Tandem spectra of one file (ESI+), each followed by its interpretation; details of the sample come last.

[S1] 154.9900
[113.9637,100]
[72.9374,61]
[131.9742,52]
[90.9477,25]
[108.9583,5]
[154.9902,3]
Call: Likely inorganic or metal-containing ion. Confidence 0.80. Retention time: 5.2 min.

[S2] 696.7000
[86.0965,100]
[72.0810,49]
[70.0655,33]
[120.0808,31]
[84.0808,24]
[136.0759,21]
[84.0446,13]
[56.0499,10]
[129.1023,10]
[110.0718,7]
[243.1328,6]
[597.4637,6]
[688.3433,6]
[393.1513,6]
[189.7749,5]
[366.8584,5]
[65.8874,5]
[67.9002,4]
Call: Low-mass fragments fit 136.0759 C8H10NO+, 120.0808 C8H10N+, 86.0965 C5H12N+, 84.0808 C5H10N+, 84.0446 C4H6NO+, 72.0810 C4H10N+, 70.0655 C4H8N+, 56.0499 C3H6N+. Often a marker: 136.0759 (tyrosine immonium), 120.0808 (phenylalanine immonium), 86.0965 (leucine or isoleucine immonium); isomers are possible. Formula candidates: C48H90NO+ (65% of fragment height). Retention time: 5.2 min.

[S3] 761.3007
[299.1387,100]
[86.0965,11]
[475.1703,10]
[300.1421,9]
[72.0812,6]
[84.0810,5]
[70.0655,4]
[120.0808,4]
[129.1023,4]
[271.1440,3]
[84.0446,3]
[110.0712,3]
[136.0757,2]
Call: Tentative composition C39H45N4O12+. Confidence 0.62. Retention time: 5.2 min.
Candidates for C39H44N4O12 [M+H]+, with the chance of each: Bilirubin glucuronide, C=CC1=C(C)C(=Cc2[nH]c(Cc3[nH]c(C=C4NC(=O)C(C)=C4C=C)c(C)c3CCC(=O)O)c(CCC(=O)OC3OC(C(=O)O)C(O)C(O)C3O)c2C)NC1=O, p=30%; mono(glucosyluronic acid)bilirubin, C=CC1=C(C)C(=Cc2[nH]c(Cc3[nH]c(C=C4NC(=O)C(C)=C4C=C)c(C)c3CCC(=O)OC3OC(C(=O)O)C(O)C(O)C3O)c(CCC(=O)O)c2C)NC1=O, p=15%; none of these, p=55%
Peaks: 70.0655 C4H8N+; 72.0812 C4H10N+; 84.0810 C5H10N+; 86.0965 C5H12N+; 120.0808 C8H10N+; 299.1387 C17H19N2O3+; 475.1703 C23H27N2O9+

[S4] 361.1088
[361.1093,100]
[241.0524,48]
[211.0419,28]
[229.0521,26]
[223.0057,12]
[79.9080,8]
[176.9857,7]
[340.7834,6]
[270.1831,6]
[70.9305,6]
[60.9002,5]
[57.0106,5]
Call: Formula candidates: C22H18ClN2O+ (62% of fragment height). Retention time: 5.2 min.

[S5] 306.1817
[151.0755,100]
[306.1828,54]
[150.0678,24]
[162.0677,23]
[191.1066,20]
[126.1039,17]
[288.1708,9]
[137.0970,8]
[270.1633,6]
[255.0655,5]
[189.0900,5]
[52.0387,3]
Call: Formula candidates: C16H24N3O3+ (78% of fragment height). Retention time: 5.2 min.

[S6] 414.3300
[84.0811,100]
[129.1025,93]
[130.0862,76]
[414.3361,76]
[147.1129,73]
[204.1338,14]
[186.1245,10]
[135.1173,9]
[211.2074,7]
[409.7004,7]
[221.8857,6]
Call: Low-mass fragments fit 147.1129 C6H15N2O2+, 135.1173 C10H15+, 130.0862 C6H12NO2+, 129.1025 C6H13N2O+, 84.0811 C5H10N+. Often a marker: 84.0811 (lysine or pipecolate immonium); isomers are possible. Retention time: 5.2 min.

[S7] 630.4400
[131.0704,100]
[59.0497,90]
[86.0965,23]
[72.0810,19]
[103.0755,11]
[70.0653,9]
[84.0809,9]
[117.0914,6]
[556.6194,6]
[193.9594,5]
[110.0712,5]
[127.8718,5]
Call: Tentative composition C30H64NO12+. Confidence 0.57. Retention time: 5.3 min.
Peaks: 59.0497 C3H7O+; 103.0755 C5H11O2+; 117.0914 C6H13O2+; 131.0704 C6H11O3+

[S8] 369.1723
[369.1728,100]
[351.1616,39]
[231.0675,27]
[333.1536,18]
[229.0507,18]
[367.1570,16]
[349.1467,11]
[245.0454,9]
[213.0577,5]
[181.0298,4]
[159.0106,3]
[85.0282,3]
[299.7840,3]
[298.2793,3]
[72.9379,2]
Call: Likely iron adduct ion: FeC18H33O4+. Confidence 0.64. Retention time: 5.3 min.

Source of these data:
Species: Mus musculus
Instrument: Q Exactive
Extract: methanol-water (1:1)
Material: ileum
Method: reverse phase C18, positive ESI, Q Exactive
Dataset: ABX 3D Mouse Plates 1-16
Tags: 3DMouse
MassIVE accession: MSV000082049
